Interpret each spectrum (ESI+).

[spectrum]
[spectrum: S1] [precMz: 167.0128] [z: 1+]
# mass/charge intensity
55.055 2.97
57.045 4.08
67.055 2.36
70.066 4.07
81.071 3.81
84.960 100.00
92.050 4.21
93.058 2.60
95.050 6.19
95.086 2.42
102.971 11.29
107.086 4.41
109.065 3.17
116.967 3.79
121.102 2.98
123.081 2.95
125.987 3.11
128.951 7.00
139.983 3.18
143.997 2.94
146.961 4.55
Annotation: Reads as inorganic or metal-containing ion. A better scan would help confirm this. Confidence 0.78. RT 8.0 min.

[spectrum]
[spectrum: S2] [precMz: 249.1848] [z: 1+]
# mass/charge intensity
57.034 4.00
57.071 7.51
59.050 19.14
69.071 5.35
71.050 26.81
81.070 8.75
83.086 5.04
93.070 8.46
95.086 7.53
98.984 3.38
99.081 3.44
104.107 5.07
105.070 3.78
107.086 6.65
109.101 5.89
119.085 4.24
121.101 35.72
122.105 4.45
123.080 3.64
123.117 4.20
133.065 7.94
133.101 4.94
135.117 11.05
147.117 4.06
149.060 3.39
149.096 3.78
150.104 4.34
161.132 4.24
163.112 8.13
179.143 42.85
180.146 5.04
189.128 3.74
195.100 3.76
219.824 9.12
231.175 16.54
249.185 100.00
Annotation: Neutral losses: H2O to 231.175. Likely formula C16H24O2 ([M+H]+, ion C16H25O2+). Confidence 0.89. RT 8.1 min.

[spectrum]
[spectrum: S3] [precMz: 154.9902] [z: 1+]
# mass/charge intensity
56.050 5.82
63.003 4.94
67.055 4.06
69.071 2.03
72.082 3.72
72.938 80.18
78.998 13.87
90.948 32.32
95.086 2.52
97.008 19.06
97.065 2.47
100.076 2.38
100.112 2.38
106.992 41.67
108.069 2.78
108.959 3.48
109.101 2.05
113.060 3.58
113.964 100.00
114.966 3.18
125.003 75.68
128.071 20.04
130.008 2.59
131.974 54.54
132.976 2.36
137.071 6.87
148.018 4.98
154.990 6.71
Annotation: Probably not a sample metabolite as such: iron adduct ion, FeC4H7N2O+. Confidence 0.90. RT 8.1 min.

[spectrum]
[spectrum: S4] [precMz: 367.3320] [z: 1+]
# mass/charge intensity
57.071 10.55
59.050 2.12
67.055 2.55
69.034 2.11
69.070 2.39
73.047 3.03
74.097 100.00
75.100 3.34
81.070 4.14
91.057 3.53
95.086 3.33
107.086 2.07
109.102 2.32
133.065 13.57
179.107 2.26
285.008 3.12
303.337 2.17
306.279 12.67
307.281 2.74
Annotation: Ion formula probably C22H43N2O2+. Confidence 0.71. RT 8.0 min.

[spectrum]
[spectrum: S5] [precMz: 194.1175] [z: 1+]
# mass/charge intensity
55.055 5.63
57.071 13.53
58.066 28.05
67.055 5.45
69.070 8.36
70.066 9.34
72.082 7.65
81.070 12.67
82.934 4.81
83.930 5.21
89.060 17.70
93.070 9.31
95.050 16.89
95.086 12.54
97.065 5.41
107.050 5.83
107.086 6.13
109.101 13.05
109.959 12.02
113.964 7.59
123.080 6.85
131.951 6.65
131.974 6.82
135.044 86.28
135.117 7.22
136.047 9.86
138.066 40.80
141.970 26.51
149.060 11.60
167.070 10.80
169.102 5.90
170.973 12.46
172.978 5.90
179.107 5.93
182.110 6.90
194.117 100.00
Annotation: Neutral losses: C2H7N to 149.060, C3H9N to 135.044. Peaks explained: 135.044 C8H7O2+, 109.101 C8H13+, 95.050 C6H7O+, 81.070 C6H9+, 58.066 C3H8N+, 57.071 C4H9+. Likely formula C11H15NO2 ([M+H]+, ion C11H16NO2+). Confidence 0.82. RT 8.1 min.

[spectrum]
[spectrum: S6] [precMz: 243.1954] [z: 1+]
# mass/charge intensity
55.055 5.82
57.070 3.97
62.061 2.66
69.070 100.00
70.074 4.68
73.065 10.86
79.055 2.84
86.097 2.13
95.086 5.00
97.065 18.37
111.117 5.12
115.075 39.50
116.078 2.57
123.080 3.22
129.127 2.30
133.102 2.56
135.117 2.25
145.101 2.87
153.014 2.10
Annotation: Likely formula C14H26O3 ([M+H]+, ion C14H27O3+). Confidence 0.73. RT 8.1 min.
Structure candidates for C14H26O3 [M+H]+, most likely first: 10% O=C(OCCCCCCCCO)C1CCCC1 (in silico); 90% something else

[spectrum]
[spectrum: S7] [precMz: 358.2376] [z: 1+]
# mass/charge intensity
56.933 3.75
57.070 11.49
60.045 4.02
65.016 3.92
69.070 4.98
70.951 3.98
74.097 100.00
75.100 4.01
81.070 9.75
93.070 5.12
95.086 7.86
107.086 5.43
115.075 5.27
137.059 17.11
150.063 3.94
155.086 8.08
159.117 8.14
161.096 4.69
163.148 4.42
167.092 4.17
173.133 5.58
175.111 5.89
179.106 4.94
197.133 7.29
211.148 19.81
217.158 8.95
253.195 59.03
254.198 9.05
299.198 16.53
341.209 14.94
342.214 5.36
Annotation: Likely formula C22H31NO3 ([M+H]+, ion C22H32NO3+). Confidence 0.77. RT 8.0 min.

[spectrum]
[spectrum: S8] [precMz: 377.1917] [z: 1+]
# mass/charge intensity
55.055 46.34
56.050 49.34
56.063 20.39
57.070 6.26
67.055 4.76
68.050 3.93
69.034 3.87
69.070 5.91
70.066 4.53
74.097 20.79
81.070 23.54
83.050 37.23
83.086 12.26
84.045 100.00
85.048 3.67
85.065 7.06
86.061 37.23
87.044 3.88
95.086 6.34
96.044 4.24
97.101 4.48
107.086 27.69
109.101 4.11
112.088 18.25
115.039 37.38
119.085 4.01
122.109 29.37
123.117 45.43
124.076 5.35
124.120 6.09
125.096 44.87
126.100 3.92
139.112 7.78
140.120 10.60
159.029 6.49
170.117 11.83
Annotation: Small ions: 125.096 C8H13O+, 123.117 C9H15+, 84.045 C4H6NO+. Possible markers: 84.045 (glutamate or glutamine fragment). Formula: undetermined. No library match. RT 8.1 min.

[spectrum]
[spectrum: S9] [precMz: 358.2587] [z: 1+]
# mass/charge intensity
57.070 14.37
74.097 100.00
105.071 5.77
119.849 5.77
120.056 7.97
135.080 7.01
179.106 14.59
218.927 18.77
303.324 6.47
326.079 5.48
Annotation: Ion formula probably C19H36NO5+. Confidence 0.65. RT 7.9 min.

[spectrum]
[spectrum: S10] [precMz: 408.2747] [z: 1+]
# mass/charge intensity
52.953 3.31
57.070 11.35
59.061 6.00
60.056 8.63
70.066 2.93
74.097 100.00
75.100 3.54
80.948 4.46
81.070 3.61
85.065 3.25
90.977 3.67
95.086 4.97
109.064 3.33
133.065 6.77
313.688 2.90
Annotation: Ion formula probably C23H38NO5+. A better scan would help confirm this. Confidence 0.80. RT 7.9 min.

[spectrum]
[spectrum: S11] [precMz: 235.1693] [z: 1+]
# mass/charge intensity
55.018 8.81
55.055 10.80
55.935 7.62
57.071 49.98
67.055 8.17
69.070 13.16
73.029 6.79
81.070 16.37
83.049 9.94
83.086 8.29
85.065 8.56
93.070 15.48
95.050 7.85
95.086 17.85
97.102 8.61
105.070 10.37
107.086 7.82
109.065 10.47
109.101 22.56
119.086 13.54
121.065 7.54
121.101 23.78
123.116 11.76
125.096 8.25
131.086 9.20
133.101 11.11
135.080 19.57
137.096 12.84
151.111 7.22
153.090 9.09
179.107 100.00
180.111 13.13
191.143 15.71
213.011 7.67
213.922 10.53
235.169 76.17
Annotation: Neutral losses: C4H8 to 179.107. Likely formula C15H22O2 ([M+H]+, ion C15H23O2+). Confidence 0.85. RT 8.1 min.
Structure candidates for C15H22O2 [M+H]+, most likely first: 45% 3,5-Ditert-butyl-4-hydroxybenzaldehyde, CC(C)(C)c1cc(C=O)cc(C(C)(C)C)c1O; 3% 5,7-ditert-butyl-1-oxaspiro[2.5]octa-4,7-dien-6-one, CC(C)(C)C1=CC2(C=C(C(C)(C)C)C1=O)CO2; 52% something else

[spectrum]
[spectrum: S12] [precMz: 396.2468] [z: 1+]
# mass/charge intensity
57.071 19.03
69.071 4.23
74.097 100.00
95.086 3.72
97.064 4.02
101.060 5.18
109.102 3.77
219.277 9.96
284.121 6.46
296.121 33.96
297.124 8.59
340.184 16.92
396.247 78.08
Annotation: Small ions: 101.060 C5H9O2+, 74.097 C4H12N+. Formula: undetermined. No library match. RT 8.0 min.

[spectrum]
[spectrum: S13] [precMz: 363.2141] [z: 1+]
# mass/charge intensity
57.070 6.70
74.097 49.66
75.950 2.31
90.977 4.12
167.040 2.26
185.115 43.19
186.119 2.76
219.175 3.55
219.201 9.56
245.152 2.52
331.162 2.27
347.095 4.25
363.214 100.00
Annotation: Ion formula C19H32NaO5+; adduct and structure open. Another ion of the same compound would help confirm this. RT 7.9 min.

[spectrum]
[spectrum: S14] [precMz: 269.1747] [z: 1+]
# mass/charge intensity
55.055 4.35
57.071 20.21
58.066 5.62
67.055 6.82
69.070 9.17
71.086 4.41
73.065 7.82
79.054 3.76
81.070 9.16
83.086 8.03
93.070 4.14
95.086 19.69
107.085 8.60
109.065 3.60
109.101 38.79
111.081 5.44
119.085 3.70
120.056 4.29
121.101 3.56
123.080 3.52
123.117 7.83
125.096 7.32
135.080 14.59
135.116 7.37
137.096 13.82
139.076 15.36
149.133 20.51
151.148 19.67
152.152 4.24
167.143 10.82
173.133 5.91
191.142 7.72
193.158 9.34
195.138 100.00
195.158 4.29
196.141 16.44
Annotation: Likely formula C15H24O4 ([M+H]+, ion C15H25O4+). Confidence 0.88. RT 8.0 min.

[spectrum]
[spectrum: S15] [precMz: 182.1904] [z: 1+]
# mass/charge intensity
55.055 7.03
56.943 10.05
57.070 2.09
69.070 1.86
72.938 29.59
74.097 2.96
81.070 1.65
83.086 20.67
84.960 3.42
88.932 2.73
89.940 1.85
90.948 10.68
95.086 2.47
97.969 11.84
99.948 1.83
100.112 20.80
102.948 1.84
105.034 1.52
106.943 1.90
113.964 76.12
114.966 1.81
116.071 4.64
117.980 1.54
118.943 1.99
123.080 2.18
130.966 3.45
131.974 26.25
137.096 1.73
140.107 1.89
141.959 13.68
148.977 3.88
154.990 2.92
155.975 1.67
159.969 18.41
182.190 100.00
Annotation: Fragments: 100.112 C6H14N+, 83.086 C6H11+, 55.055 C4H7+. Ion formula probably C12H24N+. Much of the strong signal is not assigned to this ion. RT 8.1 min.

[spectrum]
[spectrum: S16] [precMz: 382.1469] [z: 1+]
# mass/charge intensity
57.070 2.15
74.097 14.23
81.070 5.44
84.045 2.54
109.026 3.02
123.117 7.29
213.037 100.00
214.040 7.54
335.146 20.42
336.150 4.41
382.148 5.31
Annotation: Ion formula probably C16H25NNaO8+. Confidence 0.64. RT 8.1 min.

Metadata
Source given for the study: environmental samples
Acquired on: Q Exactive HF
Preparation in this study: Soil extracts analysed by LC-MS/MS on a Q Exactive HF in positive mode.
Material: forest soil
Setting: forest
Method: positive mode LC-MS/MS, Q Exactive HF
Dataset: Tuebingen Forest Soil Meta-Metabolome
Keywords: Soil, Meta-Metabolome
MassIVE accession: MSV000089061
